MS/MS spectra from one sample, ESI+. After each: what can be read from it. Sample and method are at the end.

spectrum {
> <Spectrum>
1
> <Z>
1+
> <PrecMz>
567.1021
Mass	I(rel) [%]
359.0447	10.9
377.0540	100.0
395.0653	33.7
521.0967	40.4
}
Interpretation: Neutral losses: CH2O2 to 521.0967. Ranked ion formulas (unconfirmed): C30H19N2O10+ (score 0.16, explains 95%). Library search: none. Retention time: 121 s.

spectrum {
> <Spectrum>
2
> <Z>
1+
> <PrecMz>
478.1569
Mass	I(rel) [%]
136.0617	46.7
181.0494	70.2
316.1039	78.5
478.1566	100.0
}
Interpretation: Neutral losses: C6H10O5 to 316.1039. No confident formula. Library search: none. Retention time: 195 s.

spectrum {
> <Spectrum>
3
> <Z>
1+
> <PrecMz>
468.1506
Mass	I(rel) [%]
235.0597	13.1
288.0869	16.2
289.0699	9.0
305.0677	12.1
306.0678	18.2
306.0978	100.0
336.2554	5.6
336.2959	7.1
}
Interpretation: Best ion formula, uncertain: C21H26NO11+. Confidence 0.80. Retention time: 138 s.
Peaks:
- 235.0597 C12H11O5+
- 288.0869 C15H14NO5+ (C6H12O6 lost)
- 289.0699 C15H13O6+ (C6H13NO5 lost)
- 305.0677 C18H11NO4+•
- 306.0978 C15H16NO6+ (C6H10O5 lost)

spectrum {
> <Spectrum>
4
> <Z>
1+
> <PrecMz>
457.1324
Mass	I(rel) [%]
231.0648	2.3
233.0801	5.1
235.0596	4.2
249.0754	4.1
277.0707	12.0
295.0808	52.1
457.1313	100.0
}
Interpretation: Neutral losses: C6H10O5 to 295.0808, C6H12O6 to 277.0707. Ranked ion formulas (unconfirmed): C20H25O12+ (score 0.58, explains 92%). Under C20H25O12+: fragment formulas: 295.0808 C14H15O7+, 277.0707 C14H13O6+, 249.0754 C13H13O5+, 235.0596 C12H11O5+, 233.0801 C13H13O4+, 231.0648 C13H11O4+. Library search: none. Retention time: 143 s.

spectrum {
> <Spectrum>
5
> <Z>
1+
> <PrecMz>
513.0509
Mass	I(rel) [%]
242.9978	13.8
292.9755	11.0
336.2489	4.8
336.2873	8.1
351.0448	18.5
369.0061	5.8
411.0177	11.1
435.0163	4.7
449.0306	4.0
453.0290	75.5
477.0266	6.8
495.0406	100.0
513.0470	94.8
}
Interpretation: Neutral losses: H2O to 495.0406, C2H4O2 to 453.0290. No confident formula. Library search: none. Retention time: 141 s.

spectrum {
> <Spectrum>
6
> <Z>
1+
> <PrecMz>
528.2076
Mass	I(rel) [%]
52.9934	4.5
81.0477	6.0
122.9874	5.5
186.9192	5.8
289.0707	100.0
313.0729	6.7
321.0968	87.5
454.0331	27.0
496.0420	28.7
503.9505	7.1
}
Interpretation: Ion formula C24H34NO12+; adduct and structure open. A better scan would help confirm this. Confidence 0.95. Retention time: 125 s.
Peaks:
- 289.0707 C15H13O6+
- 321.0968 C16H17O7+

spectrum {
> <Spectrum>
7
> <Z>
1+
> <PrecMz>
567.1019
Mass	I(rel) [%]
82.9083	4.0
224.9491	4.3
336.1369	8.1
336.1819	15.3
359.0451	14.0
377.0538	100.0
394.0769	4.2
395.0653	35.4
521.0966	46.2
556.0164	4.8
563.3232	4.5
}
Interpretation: Neutral losses: CH2O2 to 521.0966. Ranked ion formulas (unconfirmed): C24H24ClN2O12+ (score 0.10, explains 71%). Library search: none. Retention time: 163 s.

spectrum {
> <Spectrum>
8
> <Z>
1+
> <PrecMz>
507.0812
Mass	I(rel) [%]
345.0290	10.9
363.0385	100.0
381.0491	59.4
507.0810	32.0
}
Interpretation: Neutral losses: C6H10O5 to 345.0290. Ranked ion formulas (unconfirmed): C20H19N4O10S+ (score 0.17, explains 92%). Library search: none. Retention time: 141 s.

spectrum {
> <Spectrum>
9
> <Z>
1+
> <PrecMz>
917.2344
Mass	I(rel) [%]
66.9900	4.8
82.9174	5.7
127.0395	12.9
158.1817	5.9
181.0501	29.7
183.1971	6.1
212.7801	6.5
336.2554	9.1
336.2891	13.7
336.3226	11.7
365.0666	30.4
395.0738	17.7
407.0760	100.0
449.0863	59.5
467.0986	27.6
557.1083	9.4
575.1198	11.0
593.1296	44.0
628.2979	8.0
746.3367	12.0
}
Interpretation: Likely formula C42H44O23 ([M+H]+, ion C42H45O23+). Confidence 0.74. Retention time: 124 s.
Peaks:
- 127.0395 C6H7O3+
- 181.0501 C9H9O4+
- 365.0666 C20H13O7+
- 407.0760 C22H15O8+
- 449.0863 C24H17O9+
- 467.0986 C24H19O10+
- 557.1083 C30H21O11+
- 575.1198 C30H23O12+
- 593.1296 C30H25O13+

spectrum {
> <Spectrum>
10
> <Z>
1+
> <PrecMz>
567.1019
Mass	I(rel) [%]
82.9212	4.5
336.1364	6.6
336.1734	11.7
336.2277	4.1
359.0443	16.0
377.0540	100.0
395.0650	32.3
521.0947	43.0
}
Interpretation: Ranked ion formulas (unconfirmed): C24H24ClN2O12+ (score 0.15, explains 81%). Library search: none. Retention time: 166 s.

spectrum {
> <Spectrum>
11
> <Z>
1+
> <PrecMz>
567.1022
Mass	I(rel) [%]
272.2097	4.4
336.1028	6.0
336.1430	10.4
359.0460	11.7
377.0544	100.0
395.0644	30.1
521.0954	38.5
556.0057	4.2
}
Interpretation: Neutral losses: CH2O2 to 521.0954. Ranked ion formulas (unconfirmed): C22H23N4O12S+ (score 0.35, explains 75%); C27H25ClNaO10+ (score 0.15, explains 75%); C24H24ClN2O12+ (score 0.09, explains 75%). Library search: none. Retention time: 157 s.

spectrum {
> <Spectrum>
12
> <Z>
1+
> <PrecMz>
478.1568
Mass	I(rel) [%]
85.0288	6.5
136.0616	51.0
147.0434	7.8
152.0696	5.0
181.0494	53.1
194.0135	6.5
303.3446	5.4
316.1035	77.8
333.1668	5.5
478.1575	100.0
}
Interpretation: Neutral losses: C6H10O5 to 316.1035. By mass alone: 85.0288 C4H5O2+. No confident formula. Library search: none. Retention time: 196 s.

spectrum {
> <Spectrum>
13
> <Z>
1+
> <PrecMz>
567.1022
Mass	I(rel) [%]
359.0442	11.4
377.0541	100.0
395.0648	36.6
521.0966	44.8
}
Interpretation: Neutral losses: CH2O2 to 521.0966. Ranked ion formulas (unconfirmed): C30H19N2O10+ (score 0.17, explains 87%). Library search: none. Retention time: 124 s.

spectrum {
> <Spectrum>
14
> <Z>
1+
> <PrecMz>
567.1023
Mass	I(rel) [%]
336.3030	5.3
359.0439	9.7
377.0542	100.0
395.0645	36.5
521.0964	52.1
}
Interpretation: Neutral losses: CH2O2 to 521.0964. Ranked ion formulas (unconfirmed): C30H19N2O10+ (score 0.32, explains 74%). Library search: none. Retention time: 125 s.

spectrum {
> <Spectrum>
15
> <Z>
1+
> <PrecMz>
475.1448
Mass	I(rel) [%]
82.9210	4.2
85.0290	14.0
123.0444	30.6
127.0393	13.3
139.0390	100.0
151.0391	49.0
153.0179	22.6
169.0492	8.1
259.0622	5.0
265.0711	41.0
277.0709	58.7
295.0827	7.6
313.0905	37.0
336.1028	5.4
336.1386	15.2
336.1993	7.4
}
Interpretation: Best ion formula, uncertain: C20H27O13+. Confidence 0.64. Retention time: 194 s.
Peaks:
- 85.0290 C4H5O2+
- 123.0444 C7H7O2+
- 127.0393 C6H7O3+
- 139.0390 C7H7O3+
- 151.0391 C8H7O3+
- 153.0179 C7H5O4+
- 169.0492 C8H9O4+
- 265.0711 C13H13O6+
- 277.0709 C14H13O6+ (C6H14O7 lost)
- 295.0827 C14H15O7+ (C6H12O6 lost)
- 313.0905 C14H17O8+ (C6H10O5 lost)

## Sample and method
Source: Malus domestica
Acquired on: Orbitrap Fusion
This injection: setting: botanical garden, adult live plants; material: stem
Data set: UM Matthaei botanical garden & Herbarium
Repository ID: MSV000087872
